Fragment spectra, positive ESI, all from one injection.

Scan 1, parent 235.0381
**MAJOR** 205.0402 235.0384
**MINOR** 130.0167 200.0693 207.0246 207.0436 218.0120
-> Best ion formula, uncertain: C10H8ClN4O+. tR 4.9 min.

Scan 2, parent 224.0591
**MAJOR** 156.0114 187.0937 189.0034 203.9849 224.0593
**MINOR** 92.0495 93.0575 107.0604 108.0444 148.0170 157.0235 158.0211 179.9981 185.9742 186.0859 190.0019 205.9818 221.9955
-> Fragments with one fitting formula: 108.0444 C6H6NO+, 107.0604 C6H7N2+, 92.0495 C6H6N+. No formula scored well. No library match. tR 4.9 min.

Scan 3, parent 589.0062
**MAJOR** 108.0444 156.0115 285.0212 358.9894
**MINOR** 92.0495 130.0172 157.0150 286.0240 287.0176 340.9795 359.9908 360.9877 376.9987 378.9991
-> Fragments with one fitting formula: 108.0444 C6H6NO+, 92.0495 C6H6N+. No formula scored well. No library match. tR 4.9 min.

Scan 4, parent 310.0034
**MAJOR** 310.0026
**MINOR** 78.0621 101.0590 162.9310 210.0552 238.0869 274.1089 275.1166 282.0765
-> Best ion formula, uncertain: C10H10ClN3NaO3S+. Another ion of the same compound would help confirm this. tR 4.9 min.

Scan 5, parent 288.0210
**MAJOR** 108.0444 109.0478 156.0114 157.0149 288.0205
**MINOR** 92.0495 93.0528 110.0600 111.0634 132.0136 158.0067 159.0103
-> The ion is C10H11ClN3O3S+. tR 5.0 min.
Assigned peaks: 92.0495: C6H6N+; 108.0444: C6H6NO+; 110.0600: C6H8NO+; 156.0114: C6H6NO2S+; 159.0103: C6H7O3S+; 288.0205: C10H11ClN3O3S+ precursor

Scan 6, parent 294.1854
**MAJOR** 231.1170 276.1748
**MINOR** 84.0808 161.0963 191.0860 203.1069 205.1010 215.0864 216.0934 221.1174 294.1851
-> [M+H]+ of C20H23NO; best candidate, uncertain: E-10-Hydroxyamitriptyline, CN(C)CCC=C1c2ccccc2CC(O)c2ccccc21. Likely class: Dibenzocycloheptenes. tR 5.4 min.
Assigned peaks: 84.0808: C5H10N+; 161.0963: C11H13O+; 191.0860: C15H11+; 205.1010: C16H13+ loss of C4H11NO; 216.0934: C17H12+•; 231.1170: C18H15+ loss of C2H9NO; 276.1748: C20H22N+ loss of H2O; 294.1851: C20H24NO+ precursor
Possible structures for C20H23NO [M+H]+ (probability): 52% E-10-Hydroxyamitriptyline, CN(C)CCC=C1c2ccccc2CC(O)c2ccccc21; 4% CN(C)CCCC1(O)C=c2ccccc2=Cc2ccccc21; 4% CN(C)CCCC1(O)c2ccccc2C=Cc2ccccc21; 40% not listed

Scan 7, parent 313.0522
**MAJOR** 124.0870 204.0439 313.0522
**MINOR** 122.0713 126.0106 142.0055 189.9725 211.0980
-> The ion is C12H14ClN4O2S+. tR 5.8 min.

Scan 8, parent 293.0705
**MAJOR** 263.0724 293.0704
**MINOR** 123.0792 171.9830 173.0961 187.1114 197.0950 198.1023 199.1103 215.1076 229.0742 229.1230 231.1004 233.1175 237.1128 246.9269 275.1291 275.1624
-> Formula candidates: C12H13N4O3S+ (49% of fragment height). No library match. tR 6.0 min.

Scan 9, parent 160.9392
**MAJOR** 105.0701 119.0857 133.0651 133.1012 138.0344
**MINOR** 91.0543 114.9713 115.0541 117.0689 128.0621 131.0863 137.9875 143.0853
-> No formula scored well. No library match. tR 6.2 min.

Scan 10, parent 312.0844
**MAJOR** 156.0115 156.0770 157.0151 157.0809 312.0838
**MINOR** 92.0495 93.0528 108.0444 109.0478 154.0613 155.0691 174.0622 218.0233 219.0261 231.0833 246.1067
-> [M+H]+ of C12H14N4O4S, probably Sulfadimethoxine, COc1cc(NS(=O)(=O)c2ccc(N)cc2)nc(OC)n1. Likely class: Benzene and substituted derivatives. What was isolated is the M+1 isotope of that ion. tR 6.2 min.

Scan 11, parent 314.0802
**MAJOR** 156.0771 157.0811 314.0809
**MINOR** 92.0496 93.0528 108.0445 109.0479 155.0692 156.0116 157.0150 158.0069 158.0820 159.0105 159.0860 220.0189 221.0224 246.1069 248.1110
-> Fragments with one fitting formula: 156.0771 C6H10N3O2+, 108.0445 C6H6NO+, 92.0496 C6H6N+. No formula scored well. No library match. tR 6.3 min.

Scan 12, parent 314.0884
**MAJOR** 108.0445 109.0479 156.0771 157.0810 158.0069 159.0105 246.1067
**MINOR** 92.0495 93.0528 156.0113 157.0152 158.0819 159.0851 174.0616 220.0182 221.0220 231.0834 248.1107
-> Fragments with one fitting formula: 108.0445 C6H6NO+, 92.0495 C6H6N+. No formula scored well. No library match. tR 6.3 min.

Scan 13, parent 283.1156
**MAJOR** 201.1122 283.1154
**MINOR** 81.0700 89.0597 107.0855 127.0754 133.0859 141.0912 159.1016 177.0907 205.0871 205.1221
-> Best ion formula, uncertain: C12H20NaO6+. tR 6.9 min.
Assigned peaks: 81.0700: C6H9+; 89.0597: C4H9O2+; 107.0855: C8H11+; 127.0754: C7H11O2+; 133.0859: C6H13O3+; 141.0912: C8H13O2+; 159.1016: C8H15O3+; 177.0907: C11H13O2+; 201.1122: C10H17O4+ loss of C2H3NaO2; 205.0871: C12H13O3+ loss of H7NaO3; 283.1154: C12H20NaO6+ precursor
Possible structures for C12H20O6 [M+Na]+ (probability): 10% COC1(C)CC(OC(C)=O)OC(C)C1OC(C)=O; 7% 2,2-bis(acetyloxymethyl)butyl acetate, CCC(COC(C)=O)(COC(C)=O)COC(C)=O; 83% not listed

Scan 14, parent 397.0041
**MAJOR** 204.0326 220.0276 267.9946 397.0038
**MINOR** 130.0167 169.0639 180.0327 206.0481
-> Ion C14H11Cl2N6O2S+, likely [M+H]+ of C14H10Cl2N6O2S; structure open. Likely class: Benzene and substituted derivatives. tR 7.2 min.
Assigned peaks: 130.0167: C4H5ClN3+; 180.0327: C8H7ClN3+; 206.0481: C10H9ClN3+; 220.0276: C10H7ClN3O+; 267.9946: C10H7ClN3O2S+; 397.0038: C14H11Cl2N6O2S+ precursor

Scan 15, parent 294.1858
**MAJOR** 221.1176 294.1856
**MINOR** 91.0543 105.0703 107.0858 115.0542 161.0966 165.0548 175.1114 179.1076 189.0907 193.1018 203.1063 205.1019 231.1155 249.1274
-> Best ion formula, uncertain: C20H24NO+. Another ion of the same compound would help confirm this. tR 7.3 min.

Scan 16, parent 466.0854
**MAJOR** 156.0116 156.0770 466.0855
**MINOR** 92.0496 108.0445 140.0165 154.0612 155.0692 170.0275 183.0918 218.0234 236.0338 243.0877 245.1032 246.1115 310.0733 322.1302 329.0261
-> [M+H]+ of C18H19N5O6S2; best candidate, uncertain: COc1cc(NS(=O)(=O)c2ccc(NS(=O)(=O)c3ccc(N)cc3)cc2)nc(OC)n1. tR 7.4 min.
Assigned peaks: 92.0496: C6H6N+; 108.0445: C6H6NO+; 140.0165: C6H6NOS+; 154.0612: C6H8N3O2+; 155.0692: C6H9N3O2+•; 156.0116: C6H6NO2S+; 156.0770: C6H10N3O2+; 170.0275: C7H8NO2S+; 245.1032: C12H13N4O2+; 310.0733: C12H14N4O4S+•; 322.1302: C17H16N5O2+; 329.0261: C12H13N2O5S2+; 466.0855: C18H20N5O6S2+ precursor
Possible structures for C18H19N5O6S2 [M+H]+ (probability): 64% COc1cc(NS(=O)(=O)c2ccc(NS(=O)(=O)c3ccc(N)cc3)cc2)nc(OC)n1; 8% COc1ncnc(NS(=O)(=O)c2ccc(NS(=O)(=O)c3ccc(N)cc3)cc2)c1OC; 28% not listed

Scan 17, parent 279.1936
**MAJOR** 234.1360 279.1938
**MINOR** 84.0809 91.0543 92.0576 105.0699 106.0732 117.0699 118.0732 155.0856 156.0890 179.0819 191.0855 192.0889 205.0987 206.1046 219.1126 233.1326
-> The ion is C20H24N+. What was isolated is the M+1 isotope of that ion. tR 7.5 min.

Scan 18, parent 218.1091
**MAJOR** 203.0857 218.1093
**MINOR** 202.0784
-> Ion C12H13FN3+, likely [M+H]+ of C12H12FN3; structure open. tR 7.5 min.
Assigned peaks: 202.0784: C11H9FN3+ loss of CH4; 203.0857: C11H10FN3+•; 218.1093: C12H13FN3+ precursor

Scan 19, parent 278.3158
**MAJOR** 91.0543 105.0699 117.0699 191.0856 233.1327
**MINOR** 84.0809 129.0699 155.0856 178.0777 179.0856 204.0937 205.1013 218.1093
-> No formula scored well. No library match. tR 7.5 min.

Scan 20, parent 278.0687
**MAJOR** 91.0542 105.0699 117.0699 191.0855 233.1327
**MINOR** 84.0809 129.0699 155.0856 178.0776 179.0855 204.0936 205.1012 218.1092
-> Fragments with one fitting formula: 129.0699 C10H9+, 117.0699 C9H9+, 105.0699 C8H9+, 91.0542 C7H7+, 84.0809 C5H10N+. Possible markers: 91.0542 (benzyl or tropylium), 84.0809 (lysine or pipecolate immonium). No formula scored well. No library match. tR 7.5 min.

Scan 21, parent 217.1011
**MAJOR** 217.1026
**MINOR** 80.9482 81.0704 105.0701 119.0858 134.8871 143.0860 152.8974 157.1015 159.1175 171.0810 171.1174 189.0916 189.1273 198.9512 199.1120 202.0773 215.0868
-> Best ion formula, uncertain: C17H13+. tR 7.6 min.

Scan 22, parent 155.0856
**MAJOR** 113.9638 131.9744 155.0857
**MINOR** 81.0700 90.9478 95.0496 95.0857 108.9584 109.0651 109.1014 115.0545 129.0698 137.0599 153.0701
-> The ion is C12H11+. May be an in-source fragment. tR 7.6 min.

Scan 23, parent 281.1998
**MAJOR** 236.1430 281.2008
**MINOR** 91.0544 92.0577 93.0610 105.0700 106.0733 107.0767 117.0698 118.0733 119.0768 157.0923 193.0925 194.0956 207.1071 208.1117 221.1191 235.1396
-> Mass differences fit C2H7N to 236.1430. Fragments with one fitting formula: 117.0698 C9H9+, 105.0700 C8H9+, 91.0544 C7H7+. Possible markers: 91.0544 (benzyl or tropylium). No formula scored well. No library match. tR 7.6 min.

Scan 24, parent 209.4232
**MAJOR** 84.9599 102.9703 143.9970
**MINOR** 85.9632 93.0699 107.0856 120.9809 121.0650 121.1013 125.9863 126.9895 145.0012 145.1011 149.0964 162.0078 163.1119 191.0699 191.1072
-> No formula scored well. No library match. tR 7.6 min.

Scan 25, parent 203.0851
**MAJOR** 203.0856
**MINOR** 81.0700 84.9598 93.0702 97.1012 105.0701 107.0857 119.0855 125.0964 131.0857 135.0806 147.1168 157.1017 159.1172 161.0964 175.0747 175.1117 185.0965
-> Fragments with one fitting formula: 125.0964 C8H13O+, 107.0857 C8H11+, 97.1012 C7H13+, 93.0702 C7H9+, 81.0700 C6H9+. No formula scored well. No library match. tR 7.6 min.

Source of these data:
Mass spectrometer: Q Exactive
Run type: blank
Dataset: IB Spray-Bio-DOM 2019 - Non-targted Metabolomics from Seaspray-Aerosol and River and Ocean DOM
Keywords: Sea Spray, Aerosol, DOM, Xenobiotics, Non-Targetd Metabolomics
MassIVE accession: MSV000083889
